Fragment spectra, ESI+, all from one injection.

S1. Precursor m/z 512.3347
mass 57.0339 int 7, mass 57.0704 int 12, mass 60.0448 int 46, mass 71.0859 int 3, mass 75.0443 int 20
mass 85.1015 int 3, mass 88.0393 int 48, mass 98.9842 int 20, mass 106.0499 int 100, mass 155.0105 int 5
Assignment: Probably LPS O-18:0, C24H50NO8P, as [M+H]+. (p = 0.74). Eluted at 4.8 min.
Annotated peaks: 155.0105 C3H8O5P+; 106.0499 C3H8NO3+; 98.9842 H4O4P+; 88.0393 C3H6NO2+; 75.0443 C3H7O2+; 60.0448 C2H6NO+; 57.0704 C4H9+; 57.0339 C3H5O+

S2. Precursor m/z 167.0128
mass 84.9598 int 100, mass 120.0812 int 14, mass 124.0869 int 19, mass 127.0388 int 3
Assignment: Probably not a sample metabolite as such: calcium adduct ion, CaC5H7N2O2+. This scan alone may not settle the call. (p = 0.87). Eluted at 5.0 min.

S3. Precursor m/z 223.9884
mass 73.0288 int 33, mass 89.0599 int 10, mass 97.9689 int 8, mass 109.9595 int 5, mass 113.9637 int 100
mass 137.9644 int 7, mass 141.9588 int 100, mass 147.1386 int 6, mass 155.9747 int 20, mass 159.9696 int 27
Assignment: Likely inorganic or metal-containing ion. (p = 0.80). Eluted at 5.0 min.

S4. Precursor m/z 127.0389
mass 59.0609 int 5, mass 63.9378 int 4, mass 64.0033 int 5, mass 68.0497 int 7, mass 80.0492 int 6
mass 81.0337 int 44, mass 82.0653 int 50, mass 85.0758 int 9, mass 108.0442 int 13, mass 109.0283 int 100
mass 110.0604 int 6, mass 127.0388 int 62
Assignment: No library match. No formula scored well. Mass differences fit H2O to 109.0283, CH2O2 to 81.0337. Eluted at 5.1 min.

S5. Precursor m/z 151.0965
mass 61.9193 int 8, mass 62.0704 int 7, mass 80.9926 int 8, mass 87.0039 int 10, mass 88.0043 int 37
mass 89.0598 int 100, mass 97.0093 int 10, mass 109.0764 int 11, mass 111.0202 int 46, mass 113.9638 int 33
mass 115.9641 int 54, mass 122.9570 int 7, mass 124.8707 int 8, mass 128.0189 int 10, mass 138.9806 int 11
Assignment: Likely Triethylene glycol, OCCOCCOCCO (C6H14O4, [M+H]+). Some main peaks are unassigned, so the spectrum may be mixed. Eluted at 5.1 min.

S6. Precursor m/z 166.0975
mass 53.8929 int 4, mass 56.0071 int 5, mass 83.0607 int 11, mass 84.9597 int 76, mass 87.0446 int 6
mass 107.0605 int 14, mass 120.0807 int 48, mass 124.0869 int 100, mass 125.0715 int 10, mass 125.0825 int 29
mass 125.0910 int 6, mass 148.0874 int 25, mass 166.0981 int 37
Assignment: Ion C8H12N3O+, likely [M+H]+ of C8H11N3O; structure open. Eluted at 5.3 min.

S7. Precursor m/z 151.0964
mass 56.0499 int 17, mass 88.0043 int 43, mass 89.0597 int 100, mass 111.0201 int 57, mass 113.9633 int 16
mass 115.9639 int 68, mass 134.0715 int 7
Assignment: Likely Triethylene glycol, OCCOCCOCCO (C6H14O4, [M+H]+). Some main peaks are unassigned, so the spectrum may be mixed. Eluted at 5.5 min.

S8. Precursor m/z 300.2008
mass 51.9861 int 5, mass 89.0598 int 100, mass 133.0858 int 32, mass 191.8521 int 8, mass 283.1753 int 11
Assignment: [M+NH4]+ of C12H26O7; a weak lead is Hexaethylene glycol, OCCOCCOCCOCCOCCOCCO or something close to it. (p = 0.52). Eluted at 5.5 min.
Annotated peaks: 283.1753 C12H27O7+ (loss of NH3); 133.0858 C6H13O3+; 89.0598 C4H9O2+
Structure candidates for C12H26O7 [M+NH4]+, most likely first: 0.49 Hexaethylene glycol, OCCOCCOCCOCCOCCOCCO; 0.51 none of these

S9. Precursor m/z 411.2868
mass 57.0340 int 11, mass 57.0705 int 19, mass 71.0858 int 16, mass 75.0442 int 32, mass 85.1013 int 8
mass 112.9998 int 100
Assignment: [M+H]+ of C20H43O6P; a weak lead is mlpa(O-16:0), CCCCCCCCCCCCCCCCOCC(O)COP(=O)(O)OC or something close to it. Class: Glycerophospholipids. (p = 0.64). Eluted at 5.6 min.
Annotated peaks: 112.9998 CH6O4P+; 85.1013 C6H13+; 75.0442 C3H7O2+; 71.0858 C5H11+; 57.0705 C4H9+; 57.0340 C3H5O+
Structure candidates for C20H43O6P [M+H]+, most likely first: 0.64 mlpa(O-16:0), CCCCCCCCCCCCCCCCOCC(O)COP(=O)(O)OC; 0.36 none of these

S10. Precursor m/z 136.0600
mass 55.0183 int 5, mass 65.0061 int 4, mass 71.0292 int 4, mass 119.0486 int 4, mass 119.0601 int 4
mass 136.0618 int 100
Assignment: Ion formula probably C4H10NO4+. Eluted at 5.6 min.

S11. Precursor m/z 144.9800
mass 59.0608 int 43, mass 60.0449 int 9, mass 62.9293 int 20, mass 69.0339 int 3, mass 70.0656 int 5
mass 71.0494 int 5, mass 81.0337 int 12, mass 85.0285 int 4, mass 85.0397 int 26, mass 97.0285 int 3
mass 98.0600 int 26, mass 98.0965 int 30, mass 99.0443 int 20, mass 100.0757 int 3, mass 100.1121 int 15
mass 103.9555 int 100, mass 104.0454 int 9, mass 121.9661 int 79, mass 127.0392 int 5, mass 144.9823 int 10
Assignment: Likely inorganic or metal-containing ion. This scan alone may not settle the call. (p = 0.78). Eluted at 5.7 min.

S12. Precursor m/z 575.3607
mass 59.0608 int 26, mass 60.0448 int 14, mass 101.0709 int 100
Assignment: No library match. No formula scored well. Small ions: 101.0709 C4H9N2O+, 60.0448 C2H6NO+, 59.0608 C2H7N2+. Eluted at 5.7 min.

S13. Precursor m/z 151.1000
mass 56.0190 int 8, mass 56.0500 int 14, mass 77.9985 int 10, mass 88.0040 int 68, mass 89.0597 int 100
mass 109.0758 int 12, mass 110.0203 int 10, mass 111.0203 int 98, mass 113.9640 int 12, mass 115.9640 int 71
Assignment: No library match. No formula scored well. Small ions: 56.0500 C3H6N+. Eluted at 5.7 min.

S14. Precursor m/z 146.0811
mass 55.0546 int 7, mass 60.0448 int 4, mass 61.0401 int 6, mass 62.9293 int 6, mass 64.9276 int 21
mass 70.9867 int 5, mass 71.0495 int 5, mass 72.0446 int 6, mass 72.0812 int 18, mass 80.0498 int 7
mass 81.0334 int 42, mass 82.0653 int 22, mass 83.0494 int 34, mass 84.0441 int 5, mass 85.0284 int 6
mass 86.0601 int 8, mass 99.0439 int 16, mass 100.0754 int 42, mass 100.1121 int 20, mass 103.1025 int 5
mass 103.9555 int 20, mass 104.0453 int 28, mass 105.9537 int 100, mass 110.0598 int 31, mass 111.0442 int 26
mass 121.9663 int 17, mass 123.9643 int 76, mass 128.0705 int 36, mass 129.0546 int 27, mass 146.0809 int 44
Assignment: Ion formula probably C6H12NO3+. (p = 0.58). Eluted at 5.7 min.
Annotated peaks: 146.0809 precursor; 129.0546 C6H9O3+ (loss of NH3); 128.0705 C6H10NO2+ (loss of H2O); 111.0442 C6H7O2+ (loss of H2O + NH3); 110.0598 C6H8NO+ (loss of 2 H2O); 100.0754 C5H10NO+ (loss of CH2O2); 99.0439 C5H7O2+ (loss of CH5NO); 86.0601 C4H8NO+ (loss of C2H4O2); 85.0284 C4H5O2+ (loss of C2H7NO); 84.0441 C4H6NO+ (loss of C2H6O2); 83.0494 C5H7O+ (loss of CH5NO2); 82.0653 C5H8N+ (loss of CH2O2 + H2O); 81.0334 C5H5O+ (loss of CH7NO2); 80.0498 C5H6N+ (loss of CH6O3); 72.0812 C4H10N+ (loss of C2H2O3); 72.0446 C3H6NO+ (loss of C3H6O2); 71.0495 C4H7O+ (loss of C2H5NO2); 60.0448 C2H6NO+ (loss of C4H6O2); 55.0546 C4H7+ (loss of C2H5NO3)

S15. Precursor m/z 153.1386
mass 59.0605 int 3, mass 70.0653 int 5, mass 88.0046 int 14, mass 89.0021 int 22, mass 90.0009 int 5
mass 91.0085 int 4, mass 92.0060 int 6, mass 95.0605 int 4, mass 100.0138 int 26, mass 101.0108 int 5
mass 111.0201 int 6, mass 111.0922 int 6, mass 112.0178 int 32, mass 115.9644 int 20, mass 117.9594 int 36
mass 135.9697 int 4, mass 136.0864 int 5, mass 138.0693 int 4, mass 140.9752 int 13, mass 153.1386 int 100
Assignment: Ion formula probably C9H17N2+. This scan alone may not settle the call. Some main peaks are unassigned, so the spectrum may be mixed. Eluted at 5.8 min.

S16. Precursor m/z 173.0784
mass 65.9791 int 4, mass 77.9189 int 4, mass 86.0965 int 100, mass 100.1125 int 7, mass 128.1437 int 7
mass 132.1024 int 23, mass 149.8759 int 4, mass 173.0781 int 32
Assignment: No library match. No formula scored well. Eluted at 5.9 min.

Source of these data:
Source given for the study: environmental samples
Acquired on: Q Exactive
Preparation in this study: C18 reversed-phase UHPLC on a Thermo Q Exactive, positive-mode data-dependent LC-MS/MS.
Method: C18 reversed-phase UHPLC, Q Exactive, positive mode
Study: EMP 500 Metabolomics
